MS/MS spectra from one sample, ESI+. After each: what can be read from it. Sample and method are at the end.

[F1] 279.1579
57.070 4 C4H9+
149.023 100 C8H5O3+
237.907 10
255.877 12
Result: [M+H]+ of C16H22O4; a weak lead is Dibutyl phthalate, CCCCOC(=O)c1ccccc1C(=O)OCCCC or something close to it. Confidence 0.53. RT = 642 s.
Structure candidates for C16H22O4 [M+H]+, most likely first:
- Dibutyl phthalate, CCCCOC(=O)c1ccccc1C(=O)OCCCC: 0.53
- Diisobutyl phthalate, CC(C)COC(=O)c1ccccc1C(=O)OCC(C)C: 0.15
- MEHP, CCCCC(CC)COC(=O)c1ccccc1C(=O)O: 0.04
- something else: 0.28

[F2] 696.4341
87.044 13 C4H7O2+
89.060 100 C4H9O2+
133.085 48 C6H13O3+
177.111 10 C8H17O4+
Result: Likely HO-PEG15-OH, OCCOCCOCCOCCOCCOCCOCCOCCOCCOCCOCCOCCOCCOCCOCCO (C30H62O16, [M+NH4]+). Confidence 0.89. RT = 645 s.
Structure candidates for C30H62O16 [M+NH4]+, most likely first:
- HO-PEG15-OH, OCCOCCOCCOCCOCCOCCOCCOCCOCCOCCOCCOCCOCCOCCOCCO: 0.89
- something else: 0.11

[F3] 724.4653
67.033 9
87.044 15 C4H7O2+
89.060 100 C4H9O2+
133.085 45 C6H13O3+
177.111 7 C8H17O4+
Result: Ion formula probably C32H70NO16+. Confidence 0.59. RT = 645 s.
Structure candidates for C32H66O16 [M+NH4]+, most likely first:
- OCCOCCOCCOCCOCCOCCOCCOCCCCOCCOCCOCCOCCOCCOCCOCCO (in silico): 0.11
- CCOCCOCCOCCOCCOCCOCCOCCOCCOCCOCCOCCOCCOCCOCCOCCO: 0.04
- something else: 0.85

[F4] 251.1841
57.034 6 C3H5O+
59.050 100 C3H7O+
98.984 14
117.091 11 C6H13O2+
Result: [M+H]+ of C12H26O5; best candidate, uncertain: Tetrapropylene glycol, CC(O)COC(C)COC(C)COC(C)CO. Confidence 0.53. RT = 649 s.
Structure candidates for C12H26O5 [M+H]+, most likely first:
- Tetrapropylene glycol, CC(O)COC(C)COC(C)COC(C)CO: 0.53
- CC(O)COCC(C)OC(C)COCC(C)O: 0.07
- 1-[2-[2-(2-hydroxypropoxy)propoxy]propoxy]propan-2-ol, CC(O)COCC(C)OCC(C)OCC(C)O: 0.06
- 3-[3-[3-(3-hydroxypropoxy)propoxy]propoxy]propan-1-ol, OCCCOCCCOCCCOCCCO: 0.04
- something else: 0.30

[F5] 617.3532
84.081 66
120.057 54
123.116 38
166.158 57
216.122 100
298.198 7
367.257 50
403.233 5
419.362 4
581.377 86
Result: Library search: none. No confident formula. Neutral losses: HCl to 581.377. Fragments with one fitting formula: 166.158 C11H20N+, 123.116 C9H15+, 84.081 C5H10N+. Possible markers: 84.081 (lysine or pipecolate immonium). RT = 650 s

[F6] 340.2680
59.050 100 C3H7O+
103.075 49 C5H11O2+
117.091 18 C6H13O2+
144.914 4
161.117 9 C8H17O3+
Result: Likely formula C16H34O6 ([M+NH4]+, ion C16H38NO6+). Likely class: Organooxygen compounds. Confidence 0.89. RT = 651 s

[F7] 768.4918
87.044 18 C4H7O2+
89.060 100 C4H9O2+
133.085 47 C6H13O3+
177.111 5 C8H17O4+
Result: Likely formula C34H70O17 ([M+NH4]+, ion C34H74NO17+). Confidence 0.83. RT = 656 s.
Structure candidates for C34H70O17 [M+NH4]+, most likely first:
- CCOCCOCCOCCOCCOCCOCCOCCOCCOCCOCCOCCOCCOCCOCCOCCOCCO (in silico): 0.14
- something else: 0.86

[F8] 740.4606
87.044 15 C4H7O2+
89.060 100 C4H9O2+
133.085 48 C6H13O3+
177.111 8 C8H17O4+
Result: Likely HO-PEG16-OH, OCCOCCOCCOCCOCCOCCOCCOCCOCCOCCOCCOCCOCCOCCOCCOCCO (C32H66O17, [M+NH4]+). Confidence 0.84. RT = 656 s.
Structure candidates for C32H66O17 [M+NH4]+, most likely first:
- HO-PEG16-OH, OCCOCCOCCOCCOCCOCCOCCOCCOCCOCCOCCOCCOCCOCCOCCOCCO: 0.84
- something else: 0.16

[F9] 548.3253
66.916 14
66.919 7
73.029 100 C3H5O2+
89.060 67 C4H9O2+
133.085 31 C6H13O3+
Result: Likely formula C23H46O13 ([M+NH4]+, ion C23H50NO13+). Confidence 0.86. RT = 656 s.
Structure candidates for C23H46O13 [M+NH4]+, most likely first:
- O=COCCOCCOCCOCCOCCOCCOCCOCCOCCOCCOCCO (in silico): 0.20
- something else: 0.80

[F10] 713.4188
84.081 4 C5H10N+
123.116 14 C9H15+
159.065 6 C7H11O4+
216.122 100 C10H18NO4+
242.138 4 C12H20NO4+
298.200 10 C16H28NO4+
499.301 6 C25H43N2O8+
713.414 5 C36H61N2O12+ precursor
Result: Ion formula probably C36H61N2O12+. Confidence 0.67. RT = 665 s

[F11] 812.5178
76.096 4
87.044 25 C4H7O2+
89.060 100 C4H9O2+
133.085 40 C6H13O3+
177.112 5 C8H17O4+
694.619 4
Result: Likely formula C36H74O18 ([M+NH4]+, ion C36H78NO18+). This scan alone may not settle the call. Confidence 0.83. RT = 666 s.
Structure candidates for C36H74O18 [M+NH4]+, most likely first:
- CCC(COCCOCCOCCOCCOCCO)(COCCOCCOCCOCCOCCO)COCCOCCOCCOCCOCCO: 0.29
- CCC(COCCOCCOCCOCCO)(COCCOCCOCCOCCO)COCCOCCOCCOCCOCCOCCOCCO (in silico): 0.04
- CCC(CO)(COCCOCCOCCOCCOCCOCCOCCO)COCCOCCOCCOCCOCCOCCOCCOCCO (in silico): 0.03
- something else: 0.64

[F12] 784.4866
66.892 13
87.044 17 C4H7O2+
89.060 100 C4H9O2+
133.085 46 C6H13O3+
Result: Likely HO-PEG17-OH, OCCOCCOCCOCCOCCOCCOCCOCCOCCOCCOCCOCCOCCOCCOCCOCCOCCO (C34H70O18, [M+NH4]+). Confidence 0.85. RT = 666 s.
Structure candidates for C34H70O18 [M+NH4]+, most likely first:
- HO-PEG17-OH, OCCOCCOCCOCCOCCOCCOCCOCCOCCOCCOCCOCCOCCOCCOCCOCCOCCO: 0.85
- something else: 0.15

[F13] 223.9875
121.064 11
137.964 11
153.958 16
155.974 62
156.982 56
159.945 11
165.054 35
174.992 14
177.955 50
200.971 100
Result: Reads as inorganic or metal-containing ion. Confidence 0.80. RT = 672 s

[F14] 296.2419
57.034 5 C3H5O+
59.050 100 C3H7O+
117.091 45 C6H13O2+
251.184 15 C12H27O5+
Result: Likely formula C14H30O5 ([M+NH4]+, ion C14H34NO5+). Confidence 0.71. RT = 679 s.
Structure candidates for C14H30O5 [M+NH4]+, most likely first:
- CCOCC(C)OCC(C)OCC(C)OCC(C)O: 0.27
- 2-[2-[2-(2-ethoxypropoxy)propoxy]propoxy]propan-1-ol, CCOC(C)COC(C)COC(C)COC(C)CO: 0.08
- CCOCCCOCCCOCCCOCCCO (in silico): 0.03
- something else: 0.62

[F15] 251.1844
57.034 5 C3H5O+
59.050 100 C3H7O+
89.060 5 C4H9O2+
98.984 91
117.091 12 C6H13O2+
Result: [M+H]+ of C12H26O5; a weak lead is Tetrapropylene glycol, CC(O)COC(C)COC(C)COC(C)CO or something close to it. Confidence 0.51. RT = 681 s.
Structure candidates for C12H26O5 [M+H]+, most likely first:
- Tetrapropylene glycol, CC(O)COC(C)COC(C)COC(C)CO: 0.41
- 3-[3-[3-(3-hydroxypropoxy)propoxy]propoxy]propan-1-ol, OCCCOCCCOCCCOCCCO: 0.10
- CC(O)COCC(C)OC(C)COCC(C)O: 0.06
- CC(O)COC(C)COCC(C)OCC(C)O: 0.06
- 1-[2-[2-(2-hydroxypropoxy)propoxy]propoxy]propan-2-ol, CC(O)COCC(C)OCC(C)OCC(C)O: 0.06
- something else: 0.31

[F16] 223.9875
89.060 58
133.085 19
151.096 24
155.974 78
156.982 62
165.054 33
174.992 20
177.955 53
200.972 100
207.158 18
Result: Reads as inorganic or metal-containing ion. Confidence 0.80. RT = 693 s

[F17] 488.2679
73.029 100 C3H5O2+
89.060 30 C4H9O2+
117.055 5 C5H9O3+
133.086 20 C6H13O3+
Result: Ion formula probably C20H42NO12+. Confidence 0.59. RT = 694 s.
Structure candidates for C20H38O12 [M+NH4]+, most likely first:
- O=COCCOCCOCCOCCOCCOCCOCCOCCOCCOC=O (in silico): 0.12
- O=C(O)CCOCCOCCOCCOCCOCCOCCOCCOCCC(=O)O: 0.07
- something else: 0.81

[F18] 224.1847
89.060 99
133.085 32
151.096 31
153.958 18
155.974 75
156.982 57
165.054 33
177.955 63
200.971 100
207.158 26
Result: Composition C10H26NO4+; not identified further. Some main peaks are unassigned, so the spectrum may be mixed. RT = 695 s

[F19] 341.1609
57.071 7 C4H9+
89.060 47 C4H9O2+
101.096 14 C6H13O+
135.010 50 C4H7O3S+
179.036 100 C6H11O4S+
223.063 21 C8H15O5S+
241.073 8 C8H17O6S+
267.089 6 C10H19O6S+
285.100 17 C10H21O7S+
341.160 5 C14H29O7S+ precursor
Result: Ion formula probably C14H29O7S+. Confidence 0.63. RT = 696 s

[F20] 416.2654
67.057 23
74.097 10
89.060 39 C4H9O2+
93.001 10 C2H5O2S+
121.031 19 C4H9O2S+
145.122 10 C8H17O2+
165.057 100 C6H13O3S+
209.083 26 C8H17O4S+
315.146 28 C12H27O7S+
371.209 67 C16H35O7S+
Result: Likely formula C18H38O7S ([M+NH4]+, ion C18H42NO7S+). Confidence 0.80. RT = 704 s.
Structure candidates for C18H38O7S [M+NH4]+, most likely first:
- CCCCCCOCCOCCOCCOCCOCCS(=O)(=O)CC (in silico): 0.22
- something else: 0.78

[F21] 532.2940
73.029 100 C3H5O2+
89.060 20 C4H9O2+
133.085 15 C6H13O3+
Result: Likely formula C22H42O13 ([M+NH4]+, ion C22H46NO13+). Likely class: Carboxylic acids and derivatives. Confidence 0.73. RT = 705 s.
Structure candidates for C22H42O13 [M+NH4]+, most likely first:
- O=C(O)CCOCCOCCOCCOCCOCCOCCOCCOCCOCCC(=O)O: 0.18
- O=COCCOCCOCCOCCOCCOCCOCCOCCOCCOCCOC=O (in silico): 0.09
- O=CC(=O)OCCOCCOCCOCCOCCOCCOCCOCCOCCOCCO (in silico): 0.03
- something else: 0.70

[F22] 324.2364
57.034 8 C3H5O+
59.050 100 C3H7O+
74.097 23
87.044 42 C4H7O2+
101.060 61 C5H9O2+
115.075 62 C6H11O2+
117.091 29 C6H13O2+
192.928 5
196.111 6
318.345 6
Result: Ion formula probably C15H34NO6+. Confidence 0.75. RT = 706 s

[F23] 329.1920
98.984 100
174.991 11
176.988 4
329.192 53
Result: Ion formula probably C15H30NaO6+. Another ion of the same compound would help confirm this. Confidence 0.74. RT = 708 s

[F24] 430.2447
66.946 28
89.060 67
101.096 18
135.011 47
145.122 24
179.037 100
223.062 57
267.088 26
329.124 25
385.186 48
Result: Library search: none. No confident formula. Fragments with one fitting formula: 89.060 C4H9O2+. Possible markers: 89.060 (polyethylene glycol unit). RT = 713 s

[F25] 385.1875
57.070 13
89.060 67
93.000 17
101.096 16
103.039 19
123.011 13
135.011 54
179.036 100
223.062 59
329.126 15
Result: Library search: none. Candidate ion formulas, none certain: C16H33O8S+ (score 0.13, explains 96%). Neutral losses: C4H8 to 329.126. Fragments with one fitting formula: 103.039 C4H7O3+, 89.060 C4H9O2+, 57.070 C4H9+. Possible markers: 89.060 (polyethylene glycol unit). RT = 713 s

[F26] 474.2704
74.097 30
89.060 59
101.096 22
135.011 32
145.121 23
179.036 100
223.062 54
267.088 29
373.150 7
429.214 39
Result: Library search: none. No confident formula. Neutral losses: C2H7N to 429.214. Fragments with one fitting formula: 89.060 C4H9O2+, 74.097 C4H12N+. Possible markers: 89.060 (polyethylene glycol unit). RT = 726 s

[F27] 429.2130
57.070 17 C4H9+
89.060 79 C4H9O2+
93.001 15 C2H5O2S+
101.096 23 C6H13O+
103.039 30 C4H7O3+
135.011 49 C4H7O3S+
145.122 13 C8H17O2+
179.036 100 C6H11O4S+
223.063 71 C8H15O5S+
267.089 16 C10H19O6S+
Result: Ion formula probably C18H37O9S+. Confidence 0.51. RT = 727 s

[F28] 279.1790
57.070 7 C4H9+
59.050 83 C3H7O+
87.044 100 C4H7O2+
117.091 10 C6H13O2+
149.023 82
233.067 4
Result: Likely formula C13H26O6 ([M+H]+, ion C13H27O6+). Confidence 0.82. RT = 733 s.
Structure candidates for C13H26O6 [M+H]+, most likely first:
- CC(O)COC(C)COC(C)COC(C)COC=O (in silico): 0.11
- CC(COC(C)COC(C)COC(C)CO)OC=O (in silico): 0.03
- something else: 0.86

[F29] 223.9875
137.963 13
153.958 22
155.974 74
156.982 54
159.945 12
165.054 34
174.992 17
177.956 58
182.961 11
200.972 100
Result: Reads as inorganic or metal-containing ion. Confidence 0.80. RT = 735 s

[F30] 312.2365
55.055 4 C4H7+
57.070 4 C4H9+
74.097 8
89.060 100 C4H9O2+
101.096 19 C6H13O+
133.085 50 C6H13O3+
145.122 23 C8H17O2+
177.111 4
239.148 9 C10H23O6+
295.209 8 C14H31O6+
Result: Likely 2-[2-[2-[2-(2-butoxyethoxy)ethoxy]ethoxy]ethoxy]ethanol, CCCCOCCOCCOCCOCCOCCO (C14H30O6, [M+NH4]+). Confidence 0.74. RT = 736 s.
Structure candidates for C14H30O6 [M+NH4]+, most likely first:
- 2-[2-[2-[2-(2-butoxyethoxy)ethoxy]ethoxy]ethoxy]ethanol, CCCCOCCOCCOCCOCCOCCO: 0.74
- something else: 0.26

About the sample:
Organism: Postechiella marina
Mass spectrometer: Q Exactive Plus
Preparation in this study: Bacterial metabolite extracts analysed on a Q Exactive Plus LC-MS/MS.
Setting: Wadden Sea isolate
Material: bacterial metabolite extract
Title: microbeMASST submission MPI Bremen
Tags: Bacteria, Metabolite extract
Accession: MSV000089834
